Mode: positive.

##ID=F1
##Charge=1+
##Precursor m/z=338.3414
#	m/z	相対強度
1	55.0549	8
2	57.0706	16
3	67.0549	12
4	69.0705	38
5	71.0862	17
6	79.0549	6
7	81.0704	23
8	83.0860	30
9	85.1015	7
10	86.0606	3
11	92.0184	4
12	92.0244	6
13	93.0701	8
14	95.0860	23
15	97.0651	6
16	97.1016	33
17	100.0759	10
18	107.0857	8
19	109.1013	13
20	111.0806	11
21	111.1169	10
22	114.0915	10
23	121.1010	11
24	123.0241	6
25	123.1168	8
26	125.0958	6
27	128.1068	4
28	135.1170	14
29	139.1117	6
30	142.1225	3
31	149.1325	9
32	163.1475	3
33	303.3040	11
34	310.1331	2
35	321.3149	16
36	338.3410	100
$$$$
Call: Ion C22H44NO+, likely [M+H]+ of C22H43NO; structure open. Class: Fatty Acyls. Estimated probability 0.93. Retention time: 17.1 min.
Peak assignments: 338.3410: C22H44NO+ precursor | 149.1325: C11H17+ (loss of C11H27NO) | 142.1225: C8H16NO+ (loss of C14H28) | 139.1117: C9H15O+ (loss of C13H29N) | 135.1170: C10H15+ | 128.1068: C7H14NO+ | 125.0958: C8H13O+ | 123.1168: C9H15+ | 121.1010: C9H13+ | 114.0915: C6H12NO+ | 111.1169: C8H15+ | 111.0806: C7H11O+ | 109.1013: C8H13+ | 107.0857: C8H11+ | 100.0759: C5H10NO+ | 97.1016: C7H13+ | 97.0651: C6H9O+ | 95.0860: C7H11+ | 93.0701: C7H9+ | 86.0606: C4H8NO+ | 85.1015: C6H13+ | 83.0860: C6H11+ | 81.0704: C6H9+ | 79.0549: C6H7+ | 71.0862: C5H11+ | 69.0705: C5H9+ | 67.0549: C5H7+ | 57.0706: C4H9+ | 55.0549: C4H7+

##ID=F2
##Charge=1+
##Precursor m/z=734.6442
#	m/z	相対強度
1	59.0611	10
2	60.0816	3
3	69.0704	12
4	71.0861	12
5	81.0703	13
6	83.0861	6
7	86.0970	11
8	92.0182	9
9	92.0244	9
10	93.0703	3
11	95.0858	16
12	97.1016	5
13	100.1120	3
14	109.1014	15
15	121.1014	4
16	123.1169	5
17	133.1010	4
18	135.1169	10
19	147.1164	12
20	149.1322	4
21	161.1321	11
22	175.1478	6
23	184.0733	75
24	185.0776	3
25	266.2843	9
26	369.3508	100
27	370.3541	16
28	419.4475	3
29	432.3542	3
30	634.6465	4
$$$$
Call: Small ions: 135.1169 C10H15+, 109.1014 C8H13+, 95.0858 C7H11+, 92.0244 C4H2N3+, 86.0970 C5H12N+, 83.0861 C6H11+, 81.0703 C6H9+, 71.0861 C5H11+, 69.0704 C5H9+. Retention time: 17.1 min.

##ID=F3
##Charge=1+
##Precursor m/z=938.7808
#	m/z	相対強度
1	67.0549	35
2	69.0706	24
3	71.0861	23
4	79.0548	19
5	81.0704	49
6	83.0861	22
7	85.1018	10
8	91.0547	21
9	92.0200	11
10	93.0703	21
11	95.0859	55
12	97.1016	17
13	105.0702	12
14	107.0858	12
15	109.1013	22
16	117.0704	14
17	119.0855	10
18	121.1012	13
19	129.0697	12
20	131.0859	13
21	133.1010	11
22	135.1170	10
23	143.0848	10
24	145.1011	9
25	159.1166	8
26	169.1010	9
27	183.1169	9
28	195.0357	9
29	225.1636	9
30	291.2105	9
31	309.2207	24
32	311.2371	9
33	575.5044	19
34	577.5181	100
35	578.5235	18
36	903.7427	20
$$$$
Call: Best ion formula, uncertain: C57H105NNaO7+. Another ion of the same compound would help confirm this. Estimated probability 0.76. Retention time: 17.1 min.
Peak assignments: 577.5181: C35H70NaO4+ | 311.2371: C22H31O+ | 309.2207: C20H30NaO+ | 225.1636: C17H21+ | 183.1169: C14H15+ | 169.1010: C13H13+ | 159.1166: C12H15+ | 145.1011: C11H13+ | 135.1170: C10H15+ | 133.1010: C10H13+ | 131.0859: C10H11+ | 129.0697: C10H9+ | 121.1012: C9H13+ | 119.0855: C9H11+ | 117.0704: C9H9+ | 109.1013: C8H13+ | 107.0858: C8H11+ | 105.0702: C8H9+ | 97.1016: C7H13+ | 95.0859: C7H11+ | 93.0703: C7H9+ | 91.0547: C7H7+ | 85.1018: C6H13+ | 83.0861: C6H11+ | 81.0704: C6H9+ | 79.0548: C6H7+ | 71.0861: C5H11+ | 69.0706: C5H9+ | 67.0549: C5H7+

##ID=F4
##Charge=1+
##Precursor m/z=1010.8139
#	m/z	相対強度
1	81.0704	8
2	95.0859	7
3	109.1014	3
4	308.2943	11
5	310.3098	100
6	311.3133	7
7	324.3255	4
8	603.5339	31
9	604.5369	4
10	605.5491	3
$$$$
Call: Best ion formula, uncertain: C59H113NO9P+. Retention time: 17.1 min.

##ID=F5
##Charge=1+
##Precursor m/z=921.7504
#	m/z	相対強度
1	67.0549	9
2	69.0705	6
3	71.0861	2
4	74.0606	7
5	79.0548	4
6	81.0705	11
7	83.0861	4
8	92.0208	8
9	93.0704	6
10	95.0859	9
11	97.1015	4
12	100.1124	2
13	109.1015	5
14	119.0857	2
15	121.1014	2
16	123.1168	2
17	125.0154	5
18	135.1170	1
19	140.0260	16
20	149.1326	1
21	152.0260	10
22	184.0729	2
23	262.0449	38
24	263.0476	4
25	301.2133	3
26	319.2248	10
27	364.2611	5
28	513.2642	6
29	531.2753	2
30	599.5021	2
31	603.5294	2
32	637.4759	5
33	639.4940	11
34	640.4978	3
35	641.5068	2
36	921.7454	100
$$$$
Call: Small ions: 121.1014 C9H13+, 109.1015 C8H13+, 97.1015 C7H13+, 95.0859 C7H11+, 93.0704 C7H9+, 83.0861 C6H11+, 81.0705 C6H9+, 79.0548 C6H7+, 74.0606 C3H8NO+, 69.0705 C5H9+, 67.0549 C5H7+. Retention time: 17.1 min.

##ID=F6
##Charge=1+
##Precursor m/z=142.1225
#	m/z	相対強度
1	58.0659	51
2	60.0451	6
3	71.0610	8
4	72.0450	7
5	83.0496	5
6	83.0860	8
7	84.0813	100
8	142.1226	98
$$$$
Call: Ion C8H16NO+, likely [M+H]+ of C8H15NO; structure open. Estimated probability 0.72. Retention time: 17.1 min.
Peak assignments: 142.1226: C8H16NO+ precursor | 84.0813: C5H10N+ (loss of C3H6O) | 83.0860: C6H11+ (loss of C2H5NO) | 83.0496: C5H7O+ (loss of C3H9N) | 72.0450: C3H6NO+ (loss of C5H10) | 60.0451: C2H6NO+ (loss of C6H10) | 58.0659: C3H8N+ (loss of C5H8O)

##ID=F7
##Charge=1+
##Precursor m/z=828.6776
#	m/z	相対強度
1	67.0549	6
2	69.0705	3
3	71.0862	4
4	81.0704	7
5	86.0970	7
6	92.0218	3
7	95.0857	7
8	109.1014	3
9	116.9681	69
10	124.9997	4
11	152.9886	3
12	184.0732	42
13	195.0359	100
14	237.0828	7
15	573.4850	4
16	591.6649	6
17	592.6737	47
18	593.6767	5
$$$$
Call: Small ions: 95.0857 C7H11+, 86.0970 C5H12N+, 81.0704 C6H9+, 67.0549 C5H7+. Retention time: 17.1 min.

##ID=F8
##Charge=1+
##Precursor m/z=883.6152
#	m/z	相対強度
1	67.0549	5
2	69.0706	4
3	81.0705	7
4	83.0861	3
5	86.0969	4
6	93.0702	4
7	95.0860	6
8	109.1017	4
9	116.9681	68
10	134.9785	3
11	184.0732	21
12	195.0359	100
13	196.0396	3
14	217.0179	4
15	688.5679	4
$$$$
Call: Small ions: 95.0860 C7H11+, 81.0705 C6H9+, 67.0549 C5H7+. Retention time: 17.1 min.

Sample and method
Source: Homo sapiens
Acquired on: Q-Exactive MS
Study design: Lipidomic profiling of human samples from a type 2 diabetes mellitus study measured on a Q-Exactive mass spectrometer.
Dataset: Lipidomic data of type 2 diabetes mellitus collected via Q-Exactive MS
Keywords: metabolomics
Accession: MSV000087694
